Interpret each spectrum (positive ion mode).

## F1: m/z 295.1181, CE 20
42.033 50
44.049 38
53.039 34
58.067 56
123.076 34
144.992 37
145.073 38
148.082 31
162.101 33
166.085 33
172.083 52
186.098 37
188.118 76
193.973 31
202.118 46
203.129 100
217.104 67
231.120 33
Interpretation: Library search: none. No confident formula. By mass alone: 53.039 C4H5+, 44.049 C2H6N+, 42.033 C2H4N+. RT 275 s.

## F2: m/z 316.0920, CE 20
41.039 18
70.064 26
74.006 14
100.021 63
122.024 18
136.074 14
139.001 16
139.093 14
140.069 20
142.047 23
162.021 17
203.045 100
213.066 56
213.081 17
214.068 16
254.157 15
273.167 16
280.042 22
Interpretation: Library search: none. No confident formula. By mass alone: 70.064 C4H8N+, 41.039 C3H5+. Often a marker: 70.064 (proline immonium); isomers are possible. RT 273 s.

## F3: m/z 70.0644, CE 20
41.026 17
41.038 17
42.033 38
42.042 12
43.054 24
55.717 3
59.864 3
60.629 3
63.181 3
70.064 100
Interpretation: Likely formula C4H7N ([M+H]+, ion C4H8N+). Estimated probability 0.75. RT 274 s.
Ranked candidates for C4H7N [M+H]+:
- Butyronitrile, CCCC#N: 0.23
- other: 0.77
Annotated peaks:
- 70.064 = C4H8N+ precursor
- 43.054 = C3H7+
- 42.033 = C2H4N+
- 41.038 = C3H5+

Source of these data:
Sample origin: Homo sapiens
MS platform: Bruker TIMS tof MS
Study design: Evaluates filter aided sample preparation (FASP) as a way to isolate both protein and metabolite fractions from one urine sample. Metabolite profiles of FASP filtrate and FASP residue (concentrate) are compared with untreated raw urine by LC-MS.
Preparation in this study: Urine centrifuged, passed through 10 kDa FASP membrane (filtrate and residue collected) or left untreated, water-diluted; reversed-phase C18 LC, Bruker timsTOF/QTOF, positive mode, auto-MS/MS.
Material: urine
Extract: FASP filtrate
Run details: factor: Metabolite peak Area; chromatography: Reversed phase; Bruker Intensity Solo 1.8 C18-2 (2.1 × 100 mm 1.8 μm 90 Å)
Project: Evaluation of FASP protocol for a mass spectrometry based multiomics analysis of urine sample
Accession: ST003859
